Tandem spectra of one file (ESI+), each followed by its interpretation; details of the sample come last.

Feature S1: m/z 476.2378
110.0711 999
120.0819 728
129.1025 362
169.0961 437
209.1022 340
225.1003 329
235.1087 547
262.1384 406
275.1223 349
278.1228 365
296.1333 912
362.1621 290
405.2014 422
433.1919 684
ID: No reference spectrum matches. No confident formula. Small ions: 120.0819 C8H10N+, 110.0711 C5H8N3+. Possible markers: 120.0819 (phenylalanine immonium), 110.0711 (histidine immonium). tR 185 s.

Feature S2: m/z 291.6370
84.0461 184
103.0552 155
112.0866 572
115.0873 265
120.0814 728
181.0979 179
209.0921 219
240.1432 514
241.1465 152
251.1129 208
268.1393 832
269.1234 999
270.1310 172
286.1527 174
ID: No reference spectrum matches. No confident formula. tR 186 s.

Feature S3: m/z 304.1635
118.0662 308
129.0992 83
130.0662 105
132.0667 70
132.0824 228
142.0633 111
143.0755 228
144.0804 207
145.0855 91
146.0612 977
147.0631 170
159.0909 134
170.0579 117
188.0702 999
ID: Tentatively Val-trp, CC(C)C(N)C(=O)NC(Cc1c[nH]c2ccccc12)C(=O)O or a related isomer (C16H21N3O3, [M+H]+). Likely class: Carboxylic acids and derivatives. Estimated probability 0.60. tR 190 s.
Candidates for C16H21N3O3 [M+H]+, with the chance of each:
  Val-trp, CC(C)C(N)C(=O)NC(Cc1c[nH]c2ccccc12)C(=O)O (60%)
  2-(2-aminopentanoylamino)-3-(1H-indol-3-yl)propanoic acid, CCCC(N)C(=O)NC(Cc1c[nH]c2ccccc12)C(=O)O (7%)
  tryptophylvaline, CC(C)C(NC(=O)C(N)Cc1c[nH]c2ccccc12)C(=O)O (4%)
  not listed (29%)
Peak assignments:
  118.0662 C8H8N+
  130.0662 C9H8N+
  132.0667 C5H10NO3+
  144.0804 C10H10N+
  146.0612 C9H8NO+
  188.0702 C11H10NO2+

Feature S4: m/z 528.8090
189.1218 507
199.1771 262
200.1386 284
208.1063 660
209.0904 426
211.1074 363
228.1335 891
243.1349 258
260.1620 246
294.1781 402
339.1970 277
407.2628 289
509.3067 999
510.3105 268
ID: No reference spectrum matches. No confident formula. tR 190 s.

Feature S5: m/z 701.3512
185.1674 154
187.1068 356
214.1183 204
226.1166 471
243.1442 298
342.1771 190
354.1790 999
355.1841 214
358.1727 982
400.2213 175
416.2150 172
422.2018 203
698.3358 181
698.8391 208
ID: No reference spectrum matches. Ranked ion formulas (unconfirmed): C42H48F3N2O4+ (88% of fragment height). If right, neutral C42H47F3N2O4, [M+H]+. tR 190 s.

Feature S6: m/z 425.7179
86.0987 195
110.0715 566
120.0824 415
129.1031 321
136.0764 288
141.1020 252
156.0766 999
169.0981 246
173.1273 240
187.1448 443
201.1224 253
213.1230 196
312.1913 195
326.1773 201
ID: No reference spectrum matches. No confident formula. Small ions: 156.0766 C6H10N3O2+, 129.1031 C6H13N2O+. tR 191 s.

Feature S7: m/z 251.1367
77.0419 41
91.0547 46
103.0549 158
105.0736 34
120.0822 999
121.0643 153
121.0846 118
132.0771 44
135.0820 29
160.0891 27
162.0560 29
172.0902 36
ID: Tentatively 2-[[(2S)-2-aminobutanoyl]amino]-3-phenylpropanoic acid, CCC(N)C(=O)NC(Cc1ccccc1)C(=O)O or a related isomer (C13H18N2O3, [M+H]+). Likely class: Carboxylic acids and derivatives. Estimated probability 0.51. tR 192 s.
Peak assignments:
  91.0547 C7H7+
  103.0549 C8H7+
  120.0822 C8H10N+
  121.0643 C8H9O+

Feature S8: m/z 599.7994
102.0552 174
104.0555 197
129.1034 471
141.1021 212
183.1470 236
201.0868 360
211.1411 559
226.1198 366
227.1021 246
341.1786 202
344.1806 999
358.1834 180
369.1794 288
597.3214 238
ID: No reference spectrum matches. No confident formula. Small ions: 129.1034 C6H13N2O+, 102.0552 C4H8NO2+. tR 192 s.

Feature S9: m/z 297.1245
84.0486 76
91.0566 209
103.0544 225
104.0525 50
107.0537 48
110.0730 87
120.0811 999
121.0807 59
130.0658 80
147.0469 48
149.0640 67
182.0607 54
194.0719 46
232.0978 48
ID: Tentatively H-Met-Phe-OH, CSCCC(N)C(=O)NC(Cc1ccccc1)C(=O)O or a related isomer (C14H20N2O3S, [M+H]+). Estimated probability 0.60. tR 193 s.
Candidates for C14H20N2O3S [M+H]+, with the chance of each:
  H-Met-Phe-OH, CSCCC(N)C(=O)NC(Cc1ccccc1)C(=O)O (10%)
  H-Phe-Met-OH, CSCCC(NC(=O)C(N)Cc1ccccc1)C(=O)O (4%)
  not listed (86%)
Peak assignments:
  103.0544 C8H7+
  104.0525 C4H10NS+
  107.0537 C4H11OS+
  120.0811 C8H10N+
  121.0807 C4H13N2S+
  130.0658 C9H8N+
  147.0469 C6H11O2S+
  149.0640 C6H13O2S+
  182.0607 C12H8NO+
  232.0978 C13H14NO3+

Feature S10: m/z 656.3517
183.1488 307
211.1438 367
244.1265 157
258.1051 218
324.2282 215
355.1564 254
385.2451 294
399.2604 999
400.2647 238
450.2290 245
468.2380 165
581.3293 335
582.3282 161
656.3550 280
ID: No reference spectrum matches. No confident formula. tR 193 s.

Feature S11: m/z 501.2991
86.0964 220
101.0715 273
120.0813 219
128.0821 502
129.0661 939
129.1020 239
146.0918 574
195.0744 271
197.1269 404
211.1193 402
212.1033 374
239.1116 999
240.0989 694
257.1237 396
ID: C22H41N6O7+; most likely C22H40N6O7 as [M+H]+. No structure assigned. Likely class: Polypeptides. Estimated probability 0.89. tR 196 s.
Peak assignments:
  86.0964 C5H12N+
  101.0715 C4H9N2O+
  120.0813 C8H10N+
  128.0821 C5H10N3O+
  129.0661 C5H9N2O2+
  129.1020 C6H13N2O+
  197.1269 C8H15N5O+•
  212.1033 C9H14N3O3+
  240.0989 C10H14N3O4+
  257.1237 C10H17N4O4+

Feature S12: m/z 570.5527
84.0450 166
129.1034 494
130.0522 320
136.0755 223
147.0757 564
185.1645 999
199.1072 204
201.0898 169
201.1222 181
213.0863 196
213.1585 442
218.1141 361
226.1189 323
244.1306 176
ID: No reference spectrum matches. No confident formula. Small ions: 129.1034 C6H13N2O+, 84.0450 C4H6NO+. Possible markers: 84.0450 (glutamate or glutamine fragment). tR 197 s.

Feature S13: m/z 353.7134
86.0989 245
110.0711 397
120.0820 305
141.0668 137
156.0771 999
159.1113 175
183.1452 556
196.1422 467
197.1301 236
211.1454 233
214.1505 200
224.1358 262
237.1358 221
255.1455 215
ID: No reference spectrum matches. No confident formula. Small ions: 120.0820 C8H10N+, 110.0711 C5H8N3+. Possible markers: 120.0820 (phenylalanine immonium), 110.0711 (histidine immonium). tR 198 s.

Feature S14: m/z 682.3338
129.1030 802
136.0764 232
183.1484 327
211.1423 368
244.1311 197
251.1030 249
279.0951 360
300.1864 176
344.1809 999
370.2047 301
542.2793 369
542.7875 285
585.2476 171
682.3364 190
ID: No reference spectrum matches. No confident formula. Small ions: 129.1030 C6H13N2O+. tR 200 s.

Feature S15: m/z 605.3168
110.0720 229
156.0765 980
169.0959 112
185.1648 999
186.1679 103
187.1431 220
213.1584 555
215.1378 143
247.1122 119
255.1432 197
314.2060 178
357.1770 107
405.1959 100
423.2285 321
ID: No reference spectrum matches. No confident formula. Small ions: 156.0765 C6H10N3O2+. tR 201 s.

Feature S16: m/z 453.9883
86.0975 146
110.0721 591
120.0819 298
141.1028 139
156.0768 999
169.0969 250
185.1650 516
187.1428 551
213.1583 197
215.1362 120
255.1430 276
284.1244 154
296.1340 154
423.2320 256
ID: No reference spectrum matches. No confident formula. Small ions: 156.0768 C6H10N3O2+, 120.0819 C8H10N+, 86.0975 C5H12N+. Possible markers: 120.0819 (phenylalanine immonium). tR 202 s.

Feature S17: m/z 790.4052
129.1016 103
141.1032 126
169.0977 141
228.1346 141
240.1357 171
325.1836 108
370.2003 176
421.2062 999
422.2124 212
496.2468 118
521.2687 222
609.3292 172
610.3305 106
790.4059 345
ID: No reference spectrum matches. No confident formula. Small ions: 141.1032 C7H13N2O+. tR 203 s.

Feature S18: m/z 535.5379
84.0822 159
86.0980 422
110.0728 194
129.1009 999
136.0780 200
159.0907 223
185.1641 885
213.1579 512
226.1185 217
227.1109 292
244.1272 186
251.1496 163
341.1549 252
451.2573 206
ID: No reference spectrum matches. No confident formula. tR 204 s.

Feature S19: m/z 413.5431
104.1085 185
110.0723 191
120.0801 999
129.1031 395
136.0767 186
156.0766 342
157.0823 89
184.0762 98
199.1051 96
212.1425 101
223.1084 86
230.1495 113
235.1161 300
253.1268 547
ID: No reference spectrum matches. No confident formula. Small ions: 156.0766 C6H10N3O2+, 136.0767 C8H10NO+, 129.1031 C6H13N2O+. Possible markers: 136.0767 (tyrosine immonium). tR 204 s.

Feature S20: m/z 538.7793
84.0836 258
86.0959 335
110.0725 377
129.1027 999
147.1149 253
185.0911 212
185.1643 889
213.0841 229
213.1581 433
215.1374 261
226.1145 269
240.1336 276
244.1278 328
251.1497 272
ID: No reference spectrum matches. No confident formula. Small ions: 86.0959 C5H12N+. Possible markers: 86.0959 (leucine or isoleucine immonium). tR 204 s.

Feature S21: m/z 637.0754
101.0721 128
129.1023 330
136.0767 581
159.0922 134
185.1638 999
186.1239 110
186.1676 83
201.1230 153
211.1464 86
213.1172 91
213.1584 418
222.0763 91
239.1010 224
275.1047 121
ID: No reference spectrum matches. No confident formula. Small ions: 159.0922 C10H11N2+, 136.0767 C8H10NO+, 101.0721 C4H9N2O+. Possible markers: 136.0767 (tyrosine immonium). tR 207 s.

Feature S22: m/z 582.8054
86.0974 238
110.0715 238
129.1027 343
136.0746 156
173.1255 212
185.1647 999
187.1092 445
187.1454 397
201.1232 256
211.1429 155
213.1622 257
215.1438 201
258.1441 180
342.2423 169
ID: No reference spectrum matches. No confident formula. Small ions: 86.0974 C5H12N+. Possible markers: 86.0974 (leucine or isoleucine immonium). tR 207 s.

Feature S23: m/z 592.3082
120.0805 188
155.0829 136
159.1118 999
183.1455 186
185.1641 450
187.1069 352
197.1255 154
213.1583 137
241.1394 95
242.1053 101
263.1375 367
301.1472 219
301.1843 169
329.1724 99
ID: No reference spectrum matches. No confident formula. Small ions: 120.0805 C8H10N+. Possible markers: 120.0805 (phenylalanine immonium). tR 207 s.

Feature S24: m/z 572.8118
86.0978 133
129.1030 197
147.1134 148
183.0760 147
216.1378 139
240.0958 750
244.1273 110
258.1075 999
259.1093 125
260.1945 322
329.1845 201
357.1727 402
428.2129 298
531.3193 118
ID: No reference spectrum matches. No confident formula. Small ions: 129.1030 C6H13N2O+. tR 208 s.

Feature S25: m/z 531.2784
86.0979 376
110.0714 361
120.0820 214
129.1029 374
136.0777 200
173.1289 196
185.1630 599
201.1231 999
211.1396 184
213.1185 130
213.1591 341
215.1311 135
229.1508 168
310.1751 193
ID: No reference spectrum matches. No confident formula. Small ions: 120.0820 C8H10N+. Possible markers: 120.0820 (phenylalanine immonium). tR 214 s.

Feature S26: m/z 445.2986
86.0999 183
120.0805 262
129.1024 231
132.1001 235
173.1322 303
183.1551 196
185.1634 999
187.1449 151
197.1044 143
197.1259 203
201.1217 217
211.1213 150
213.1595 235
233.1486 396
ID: Ion formula probably C21H41N4O6+. Estimated probability 0.52. tR 215 s.
Peak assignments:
  120.0805 C8H10N+
  129.1024 C6H13N2O+
  173.1322 C13H17+
  187.1449 C9H19N2O2+
  197.1044 C8H13N4O2+
  197.1259 C5H17N4O4+
  211.1213 C11H17NO3+•
  213.1595 C11H21N2O2+

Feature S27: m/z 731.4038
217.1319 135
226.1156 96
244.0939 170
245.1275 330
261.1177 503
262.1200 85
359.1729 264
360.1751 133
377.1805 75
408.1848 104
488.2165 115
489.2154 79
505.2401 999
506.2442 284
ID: C35H55N8O9+; most likely C35H54N8O9 as [M+H]+. No structure assigned. Likely class: Polypeptides. A better scan would help confirm this. Estimated probability 0.86. tR 222 s.
Peak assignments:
  226.1156 C5H16N5O5+
  408.1848 C13H26N7O8+
  488.2165 C23H30N5O7+
  489.2154 C26H33O9+

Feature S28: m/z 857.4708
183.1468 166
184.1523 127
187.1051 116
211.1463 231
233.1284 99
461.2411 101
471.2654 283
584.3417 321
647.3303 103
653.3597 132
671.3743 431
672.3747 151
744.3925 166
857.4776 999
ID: Ion formula probably C42H65N8O11+. Estimated probability 0.69. tR 223 s.
Peak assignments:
  233.1284 C13H17N2O2+
  744.3925 C36H54N7O10+
  857.4776 precursor

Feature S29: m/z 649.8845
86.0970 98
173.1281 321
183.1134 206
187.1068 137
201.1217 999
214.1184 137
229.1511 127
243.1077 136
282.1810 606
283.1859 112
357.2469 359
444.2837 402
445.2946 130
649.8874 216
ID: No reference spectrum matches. No confident formula. Small ions: 86.0970 C5H12N+. tR 224 s.

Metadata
Organism: Mus musculus
Instrument: maXis 4G
Study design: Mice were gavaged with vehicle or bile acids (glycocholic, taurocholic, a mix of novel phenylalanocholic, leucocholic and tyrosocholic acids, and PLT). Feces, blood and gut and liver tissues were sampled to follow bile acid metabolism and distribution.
Treatment: vehicle
Extract: methanol-water (7:3)
Material: stomach
Dataset: Bile acids gavage experiment
Repository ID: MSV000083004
